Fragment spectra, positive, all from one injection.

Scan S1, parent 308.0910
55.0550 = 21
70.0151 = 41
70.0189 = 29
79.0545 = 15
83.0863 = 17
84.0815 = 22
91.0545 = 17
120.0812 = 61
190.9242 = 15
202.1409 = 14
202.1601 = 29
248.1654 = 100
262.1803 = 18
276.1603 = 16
Low-mass fragments fit 120.0812 C8H10N+, 91.0545 C7H7+, 84.0815 C5H10N+, 83.0863 C6H11+, 79.0545 C6H7+, 55.0550 C4H7+. No confident formula. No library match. Observed at 4.2 min.

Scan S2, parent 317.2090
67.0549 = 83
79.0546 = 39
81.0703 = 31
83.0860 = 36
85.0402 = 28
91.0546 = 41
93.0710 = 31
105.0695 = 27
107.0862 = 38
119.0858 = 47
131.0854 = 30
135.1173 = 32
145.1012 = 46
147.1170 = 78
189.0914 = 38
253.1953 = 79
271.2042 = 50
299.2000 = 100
C20H29O3+; most likely C20H28O3 as [M+H]+. No structure assigned. Confidence 0.77. Observed at 4.2 min.
Fragment ions: 67.0549 C5H7+; 79.0546 C6H7+; 81.0703 C6H9+; 83.0860 C6H11+; 91.0546 C7H7+; 93.0710 C7H9+; 105.0695 C8H9+; 107.0862 C8H11+; 119.0858 C9H11+; 131.0854 C10H11+; 135.1173 C10H15+; 145.1012 C11H13+; 147.1170 C11H15+; 189.0914 C12H13O2+; 253.1953 C19H25+ (loss of CH2O2 + H2O); 271.2042 C19H27O+ (loss of CH2O2); 299.2000 C20H27O2+ (loss of H2O)

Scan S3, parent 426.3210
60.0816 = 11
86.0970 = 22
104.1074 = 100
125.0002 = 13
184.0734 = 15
Low-mass fragments fit 104.1074 C5H14NO+, 86.0970 C5H12N+, 60.0816 C3H10N+. No confident formula. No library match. Observed at 4.2 min.

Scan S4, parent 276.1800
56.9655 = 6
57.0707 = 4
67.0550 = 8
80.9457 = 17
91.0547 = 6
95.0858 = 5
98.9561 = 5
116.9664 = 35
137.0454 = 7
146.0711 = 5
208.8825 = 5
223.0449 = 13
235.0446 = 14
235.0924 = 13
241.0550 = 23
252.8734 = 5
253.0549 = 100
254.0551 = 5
Low-mass fragments fit 95.0858 C7H11+, 91.0547 C7H7+, 67.0550 C5H7+. No confident formula. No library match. Observed at 4.2 min.

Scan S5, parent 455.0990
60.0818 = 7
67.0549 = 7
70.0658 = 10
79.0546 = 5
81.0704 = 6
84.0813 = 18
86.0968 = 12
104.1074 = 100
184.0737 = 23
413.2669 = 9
Low-mass fragments fit 104.1074 C5H14NO+, 86.0968 C5H12N+, 84.0813 C5H10N+, 81.0704 C6H9+, 79.0546 C6H7+, 70.0658 C4H8N+, 67.0549 C5H7+, 60.0818 C3H10N+. No confident formula. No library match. Observed at 4.2 min.

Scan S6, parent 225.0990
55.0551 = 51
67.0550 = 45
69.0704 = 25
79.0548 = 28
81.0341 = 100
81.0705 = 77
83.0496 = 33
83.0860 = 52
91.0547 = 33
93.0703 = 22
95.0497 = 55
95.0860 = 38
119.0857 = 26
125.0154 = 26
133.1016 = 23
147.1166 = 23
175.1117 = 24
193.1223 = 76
Low-mass fragments fit 133.1016 C10H13+, 119.0857 C9H11+, 95.0860 C7H11+, 93.0703 C7H9+, 91.0547 C7H7+, 83.0860 C6H11+, 81.0705 C6H9+, 79.0548 C6H7+, 69.0704 C5H9+, 67.0550 C5H7+, 55.0551 C4H7+. No confident formula. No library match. Observed at 4.2 min.

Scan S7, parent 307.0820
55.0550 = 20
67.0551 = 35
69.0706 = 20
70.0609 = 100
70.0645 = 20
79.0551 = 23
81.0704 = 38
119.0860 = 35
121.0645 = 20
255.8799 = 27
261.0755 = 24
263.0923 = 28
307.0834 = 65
Neutral losses: CO2 to 263.0923, CH2O2 to 261.0755. Low-mass fragments fit 119.0860 C9H11+, 81.0704 C6H9+, 79.0551 C6H7+, 70.0645 C4H8N+, 69.0706 C5H9+, 67.0551 C5H7+, 55.0550 C4H7+. No confident formula. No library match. Observed at 4.2 min.

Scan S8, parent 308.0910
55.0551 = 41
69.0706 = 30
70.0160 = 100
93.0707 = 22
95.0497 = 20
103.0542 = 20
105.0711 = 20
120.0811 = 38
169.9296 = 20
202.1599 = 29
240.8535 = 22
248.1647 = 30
Low-mass fragments fit 120.0811 C8H10N+, 105.0711 C8H9+, 93.0707 C7H9+, 69.0706 C5H9+, 55.0551 C4H7+. Formula candidates: C10H18N3O6S+ (70% of fragment height). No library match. Observed at 4.2 min.

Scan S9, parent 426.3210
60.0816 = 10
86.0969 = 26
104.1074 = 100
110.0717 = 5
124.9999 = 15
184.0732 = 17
Low-mass fragments fit 104.1074 C5H14NO+, 86.0969 C5H12N+, 60.0816 C3H10N+. No confident formula. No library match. Observed at 4.2 min.

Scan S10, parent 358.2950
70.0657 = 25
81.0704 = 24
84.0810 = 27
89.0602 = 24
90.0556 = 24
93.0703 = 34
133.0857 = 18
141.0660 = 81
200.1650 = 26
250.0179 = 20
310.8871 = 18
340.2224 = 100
Tentative composition C20H40NO4+. This scan alone may not settle the call. Observed at 4.2 min.

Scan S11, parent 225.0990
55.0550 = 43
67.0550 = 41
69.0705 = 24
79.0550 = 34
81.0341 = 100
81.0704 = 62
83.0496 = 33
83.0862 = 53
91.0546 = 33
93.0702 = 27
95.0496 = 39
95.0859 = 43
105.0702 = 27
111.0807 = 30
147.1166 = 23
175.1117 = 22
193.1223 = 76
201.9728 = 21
Low-mass fragments fit 105.0702 C8H9+, 95.0859 C7H11+, 93.0702 C7H9+, 91.0546 C7H7+, 83.0862 C6H11+, 81.0704 C6H9+, 79.0550 C6H7+, 69.0705 C5H9+, 67.0550 C5H7+, 55.0550 C4H7+. No confident formula. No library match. Observed at 4.2 min.

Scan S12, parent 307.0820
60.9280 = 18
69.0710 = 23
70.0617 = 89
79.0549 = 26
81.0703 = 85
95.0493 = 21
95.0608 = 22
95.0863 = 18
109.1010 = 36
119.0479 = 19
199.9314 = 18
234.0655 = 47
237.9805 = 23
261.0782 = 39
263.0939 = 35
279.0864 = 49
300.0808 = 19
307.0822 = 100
Tentative composition C15H15O7+. This scan alone may not settle the call. Confidence 0.73. Observed at 4.2 min.
Fragment ions: 69.0710 C5H9+; 79.0549 C6H7+; 81.0703 C6H9+; 95.0493 C6H7O+; 95.0863 C7H11+; 261.0782 C14H13O5+ (loss of CH2O2); 263.0939 C14H15O5+ (loss of CO2); 279.0864 C14H15O6+ (loss of CO); 307.0822 precursor

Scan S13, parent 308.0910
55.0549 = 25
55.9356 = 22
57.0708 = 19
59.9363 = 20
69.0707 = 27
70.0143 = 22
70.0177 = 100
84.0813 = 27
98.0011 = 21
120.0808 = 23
Low-mass fragments fit 84.0813 C5H10N+, 69.0707 C5H9+, 57.0708 C4H9+, 55.0549 C4H7+. No confident formula. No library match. Observed at 4.2 min.

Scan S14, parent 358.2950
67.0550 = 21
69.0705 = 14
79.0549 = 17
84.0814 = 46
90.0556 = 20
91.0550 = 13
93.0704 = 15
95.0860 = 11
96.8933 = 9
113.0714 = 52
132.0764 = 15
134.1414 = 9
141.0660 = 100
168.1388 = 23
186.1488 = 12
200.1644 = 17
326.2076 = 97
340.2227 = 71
Tentative composition C20H40NO4+. This scan alone may not settle the call. Observed at 4.2 min.

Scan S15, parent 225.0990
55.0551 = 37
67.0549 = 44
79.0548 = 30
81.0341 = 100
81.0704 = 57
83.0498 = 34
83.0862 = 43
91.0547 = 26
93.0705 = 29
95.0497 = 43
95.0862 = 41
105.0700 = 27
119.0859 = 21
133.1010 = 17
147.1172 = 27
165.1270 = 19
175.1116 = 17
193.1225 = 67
Low-mass fragments fit 119.0859 C9H11+, 105.0700 C8H9+, 95.0862 C7H11+, 93.0705 C7H9+, 91.0547 C7H7+, 83.0862 C6H11+, 81.0704 C6H9+, 79.0548 C6H7+, 67.0549 C5H7+, 55.0551 C4H7+. No confident formula. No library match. Observed at 4.2 min.

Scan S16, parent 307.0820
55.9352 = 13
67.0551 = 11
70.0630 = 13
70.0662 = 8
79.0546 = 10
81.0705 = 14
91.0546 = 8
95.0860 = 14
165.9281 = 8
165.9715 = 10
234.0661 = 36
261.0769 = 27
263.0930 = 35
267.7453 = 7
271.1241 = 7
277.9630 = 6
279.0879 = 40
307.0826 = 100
Tentative composition C16H11N4O3+. This scan alone may not settle the call. Observed at 4.2 min.

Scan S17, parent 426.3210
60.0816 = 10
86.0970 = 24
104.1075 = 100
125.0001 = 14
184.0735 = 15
Low-mass fragments fit 104.1075 C5H14NO+, 86.0970 C5H12N+, 60.0816 C3H10N+. No confident formula. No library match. Observed at 4.2 min.

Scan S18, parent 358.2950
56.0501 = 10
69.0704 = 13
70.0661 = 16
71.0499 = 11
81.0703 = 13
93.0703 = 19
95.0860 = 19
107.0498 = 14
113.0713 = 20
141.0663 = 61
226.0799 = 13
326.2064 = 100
Tentative composition C20H40NO4+. This scan alone may not settle the call. Observed at 4.2 min.

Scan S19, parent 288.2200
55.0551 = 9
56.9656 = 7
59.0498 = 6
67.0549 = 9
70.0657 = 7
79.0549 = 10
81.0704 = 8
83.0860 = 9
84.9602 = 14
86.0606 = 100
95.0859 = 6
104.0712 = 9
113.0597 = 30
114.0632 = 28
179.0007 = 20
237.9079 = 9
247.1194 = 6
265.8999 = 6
Low-mass fragments fit 104.0712 C4H10NO2+, 95.0859 C7H11+, 86.0606 C4H8NO+, 83.0860 C6H11+, 81.0704 C6H9+, 79.0549 C6H7+, 70.0657 C4H8N+, 67.0549 C5H7+, 59.0498 C3H7O+, 55.0551 C4H7+. No confident formula. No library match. Observed at 4.2 min.

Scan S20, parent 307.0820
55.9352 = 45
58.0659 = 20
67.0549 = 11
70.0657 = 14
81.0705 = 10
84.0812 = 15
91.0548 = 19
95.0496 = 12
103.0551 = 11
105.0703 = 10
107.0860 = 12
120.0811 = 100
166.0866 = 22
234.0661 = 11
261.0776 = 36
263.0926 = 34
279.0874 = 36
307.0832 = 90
Neutral losses: CO to 279.0874, CO2 to 263.0926, CH2O2 to 261.0776. Low-mass fragments fit 120.0811 C8H10N+, 107.0860 C8H11+, 105.0703 C8H9+, 103.0551 C8H7+, 91.0548 C7H7+, 84.0812 C5H10N+, 81.0705 C6H9+, 70.0657 C4H8N+, 67.0549 C5H7+, 58.0659 C3H8N+. No confident formula. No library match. Observed at 4.3 min.

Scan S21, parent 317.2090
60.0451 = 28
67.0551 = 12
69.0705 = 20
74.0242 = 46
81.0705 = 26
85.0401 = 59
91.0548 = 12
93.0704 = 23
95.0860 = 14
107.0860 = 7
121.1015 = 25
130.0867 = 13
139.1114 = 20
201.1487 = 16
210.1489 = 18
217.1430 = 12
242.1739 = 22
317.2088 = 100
Ion formula C20H29O3+; adduct and structure open. This scan alone may not settle the call. Observed at 4.3 min.

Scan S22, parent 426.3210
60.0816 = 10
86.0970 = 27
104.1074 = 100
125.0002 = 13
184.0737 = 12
Low-mass fragments fit 104.1074 C5H14NO+, 86.0970 C5H12N+, 60.0816 C3H10N+. No confident formula. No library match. Observed at 4.3 min.

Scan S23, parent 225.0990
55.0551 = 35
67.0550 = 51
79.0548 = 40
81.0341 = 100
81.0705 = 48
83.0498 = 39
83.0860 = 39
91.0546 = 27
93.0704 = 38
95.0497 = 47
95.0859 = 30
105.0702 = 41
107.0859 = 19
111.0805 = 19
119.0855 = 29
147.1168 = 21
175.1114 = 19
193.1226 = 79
Low-mass fragments fit 107.0859 C8H11+, 105.0702 C8H9+, 95.0859 C7H11+, 93.0704 C7H9+, 91.0546 C7H7+, 83.0860 C6H11+, 81.0705 C6H9+, 79.0548 C6H7+, 67.0550 C5H7+, 55.0551 C4H7+. No confident formula. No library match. Observed at 4.3 min.

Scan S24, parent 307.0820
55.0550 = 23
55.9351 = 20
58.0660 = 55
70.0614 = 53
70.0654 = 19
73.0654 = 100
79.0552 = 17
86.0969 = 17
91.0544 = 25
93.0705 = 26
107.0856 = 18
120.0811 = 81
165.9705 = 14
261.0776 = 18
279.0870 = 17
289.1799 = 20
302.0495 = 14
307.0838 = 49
Tentative composition C13H17ClN2NaO3+. Confidence 0.63. Observed at 4.3 min.
Fragment ions: 55.0550 C4H7+; 58.0660 C3H8N+; 70.0654 C4H8N+; 73.0654 C4H9O+; 79.0552 C6H7+; 86.0969 C5H12N+; 91.0544 C7H7+; 93.0705 C7H9+; 107.0856 C8H11+; 120.0811 C8H10N+; 261.0776 C12H15ClN2NaO+ (loss of CH2O2); 279.0870 C12H17ClN2NaO2+ (loss of CO); 307.0838 precursor

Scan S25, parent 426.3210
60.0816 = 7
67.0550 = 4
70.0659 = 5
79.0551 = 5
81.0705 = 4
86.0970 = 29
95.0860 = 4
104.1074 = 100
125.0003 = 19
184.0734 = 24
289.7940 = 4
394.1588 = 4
Formula candidates: C24H44NO5+ (74% of fragment height). Under C24H44NO5+: main product ions: 95.0860 C7H11+, 81.0705 C6H9+, 79.0551 C6H7+, 67.0550 C5H7+. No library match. Observed at 4.3 min.

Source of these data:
Species: Papio
Instrument: Q Exactive
Preparation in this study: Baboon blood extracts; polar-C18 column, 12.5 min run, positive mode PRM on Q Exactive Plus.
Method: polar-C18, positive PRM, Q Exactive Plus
Material: blood
Data set: Massive UTEP BB Pos PRM 04192019
